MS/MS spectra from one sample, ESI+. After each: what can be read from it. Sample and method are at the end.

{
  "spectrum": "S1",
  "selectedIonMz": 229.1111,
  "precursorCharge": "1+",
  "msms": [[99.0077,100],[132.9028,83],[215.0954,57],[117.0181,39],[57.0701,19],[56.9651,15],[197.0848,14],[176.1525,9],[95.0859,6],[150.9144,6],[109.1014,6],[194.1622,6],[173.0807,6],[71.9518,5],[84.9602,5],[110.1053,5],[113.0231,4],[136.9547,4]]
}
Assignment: Neutral losses: CH4O to 197.0848. tR 793 s.

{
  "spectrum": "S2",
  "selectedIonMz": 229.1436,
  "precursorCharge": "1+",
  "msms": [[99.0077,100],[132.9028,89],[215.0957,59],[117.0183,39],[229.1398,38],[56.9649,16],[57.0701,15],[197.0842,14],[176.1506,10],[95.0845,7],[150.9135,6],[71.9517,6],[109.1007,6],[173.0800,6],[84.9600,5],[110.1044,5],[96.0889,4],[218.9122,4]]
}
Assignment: Ion C12H21O4+, likely [M+H]+ of C12H20O4; structure open. tR 793 s.

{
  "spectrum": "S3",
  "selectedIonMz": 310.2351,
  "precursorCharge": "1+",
  "msms": [[278.2086,100,"C15H29NNaO2+ loss of CH4O"],[310.2356,79,"precursor"],[215.0572,15],[265.0941,7],[177.0060,5],[279.2122,4],[264.0955,4]]
}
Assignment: Ion C16H33NNaO3+, likely [M+Na]+ of C16H33NO3; structure open. Class: Carboxylic acids and derivatives. Another ion of the same compound would help confirm this. Confidence 0.84. tR 793 s.

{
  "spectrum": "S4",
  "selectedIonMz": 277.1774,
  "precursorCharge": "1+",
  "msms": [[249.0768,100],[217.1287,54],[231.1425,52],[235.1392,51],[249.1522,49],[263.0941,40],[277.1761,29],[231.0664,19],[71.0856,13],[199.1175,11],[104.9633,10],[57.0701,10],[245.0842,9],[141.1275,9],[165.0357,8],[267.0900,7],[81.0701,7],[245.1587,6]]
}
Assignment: Ion formula probably C15H26NaO3+. Another ion of the same compound would help confirm this. Much of the strong signal is not assigned to this ion. tR 793 s.

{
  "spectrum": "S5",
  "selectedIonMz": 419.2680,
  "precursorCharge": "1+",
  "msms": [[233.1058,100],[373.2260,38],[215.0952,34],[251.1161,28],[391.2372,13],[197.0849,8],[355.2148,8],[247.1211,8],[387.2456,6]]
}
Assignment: Neutral losses: C2H4 to 391.2372, C2H6O to 373.2260. tR 793 s.

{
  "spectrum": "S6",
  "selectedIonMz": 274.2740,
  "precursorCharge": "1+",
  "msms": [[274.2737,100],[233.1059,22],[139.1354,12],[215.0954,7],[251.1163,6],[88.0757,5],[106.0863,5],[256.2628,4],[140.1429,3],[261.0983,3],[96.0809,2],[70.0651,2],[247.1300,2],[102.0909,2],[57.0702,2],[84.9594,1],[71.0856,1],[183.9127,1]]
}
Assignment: Ion formula C16H36NO2+; adduct and structure open. tR 794 s.

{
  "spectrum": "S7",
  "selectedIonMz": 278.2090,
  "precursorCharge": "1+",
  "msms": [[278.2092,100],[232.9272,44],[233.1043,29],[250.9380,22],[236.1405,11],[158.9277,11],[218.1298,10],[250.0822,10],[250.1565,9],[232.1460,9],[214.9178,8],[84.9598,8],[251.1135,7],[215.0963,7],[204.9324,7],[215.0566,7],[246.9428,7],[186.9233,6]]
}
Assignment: Ion formula C15H29NNaO2+; adduct and structure open. Another ion of the same compound would help confirm this. Much of the strong signal is not assigned to this ion. tR 794 s.

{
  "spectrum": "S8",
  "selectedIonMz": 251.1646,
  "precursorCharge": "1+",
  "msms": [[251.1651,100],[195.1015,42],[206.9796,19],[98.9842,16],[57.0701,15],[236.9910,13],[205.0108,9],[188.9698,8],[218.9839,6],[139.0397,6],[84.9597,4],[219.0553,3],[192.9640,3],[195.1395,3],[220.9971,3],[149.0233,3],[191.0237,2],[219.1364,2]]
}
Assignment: [M+H]+ of C15H22O3; a weak lead is 3,5-Di-Tert-Butyl-4-Hydroxybenzoic Acid, CC(C)(C)c1cc(C(=O)O)cc(C(C)(C)C)c1O or something close to it. tR 796 s.

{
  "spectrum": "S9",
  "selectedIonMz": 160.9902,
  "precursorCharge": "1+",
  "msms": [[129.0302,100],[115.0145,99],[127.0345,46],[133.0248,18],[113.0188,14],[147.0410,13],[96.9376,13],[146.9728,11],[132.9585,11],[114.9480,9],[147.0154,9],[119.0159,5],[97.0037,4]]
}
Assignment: Likely magnesium adduct ion: MgC7H5OS+. Confidence 0.63. tR 796 s.

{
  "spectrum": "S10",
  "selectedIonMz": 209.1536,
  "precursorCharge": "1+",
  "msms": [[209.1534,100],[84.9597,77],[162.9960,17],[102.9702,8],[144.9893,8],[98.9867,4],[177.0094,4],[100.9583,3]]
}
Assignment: Ion formula probably C13H21O2+. The call may need more than this one scan. tR 797 s.

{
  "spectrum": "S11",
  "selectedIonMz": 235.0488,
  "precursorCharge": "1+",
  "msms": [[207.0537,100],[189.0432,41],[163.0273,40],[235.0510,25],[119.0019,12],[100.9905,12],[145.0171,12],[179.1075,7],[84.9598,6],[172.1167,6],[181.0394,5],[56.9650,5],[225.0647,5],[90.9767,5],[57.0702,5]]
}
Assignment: Reads as metal adduct ion. Confidence 0.90. tR 798 s.

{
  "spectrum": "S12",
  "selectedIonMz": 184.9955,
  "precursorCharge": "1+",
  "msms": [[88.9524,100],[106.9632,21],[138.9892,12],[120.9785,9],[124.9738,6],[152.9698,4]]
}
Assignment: Reads as inorganic or metal-containing ion. Confidence 0.80. tR 798 s.

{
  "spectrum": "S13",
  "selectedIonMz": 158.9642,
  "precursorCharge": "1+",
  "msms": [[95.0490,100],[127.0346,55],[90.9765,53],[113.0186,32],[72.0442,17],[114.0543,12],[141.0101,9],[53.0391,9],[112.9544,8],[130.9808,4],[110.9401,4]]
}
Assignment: Unassigned. tR 798 s.

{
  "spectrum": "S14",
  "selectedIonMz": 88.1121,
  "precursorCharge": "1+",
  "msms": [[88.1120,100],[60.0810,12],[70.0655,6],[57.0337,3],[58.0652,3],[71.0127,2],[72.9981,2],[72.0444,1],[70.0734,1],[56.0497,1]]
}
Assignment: Ion C5H14N+, likely [M+H]+ of C5H13N; structure open. tR 799 s.

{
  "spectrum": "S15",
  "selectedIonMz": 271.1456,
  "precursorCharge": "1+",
  "msms": [[159.0205,100,"C6H8O3P+"],[215.0828,47,"C10H16O3P+ loss of C4H8"],[57.0702,14,"C4H9+"],[84.9597,8],[224.9664,6],[95.0492,6],[109.1010,4,"C8H13+"]]
}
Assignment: Ion C14H24O3P+, likely [M+H]+ of C14H23O3P; structure open. Class: Benzene and substituted derivatives. Confidence 0.86. tR 799 s.
Possible structures for C14H23O3P [M+H]+ (probability): (2,4-ditert-butylphenyl) dihydrogen phosphite, CC(C)(C)c1ccc(OP(O)O)c(C(C)(C)C)c1 36%; other 64%

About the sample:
Source: Mus musculus
Acquired on: Q Exactive HF
Study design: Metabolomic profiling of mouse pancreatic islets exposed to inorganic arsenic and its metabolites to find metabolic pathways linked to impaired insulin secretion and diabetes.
Run details: material: pancreatic islets
Study: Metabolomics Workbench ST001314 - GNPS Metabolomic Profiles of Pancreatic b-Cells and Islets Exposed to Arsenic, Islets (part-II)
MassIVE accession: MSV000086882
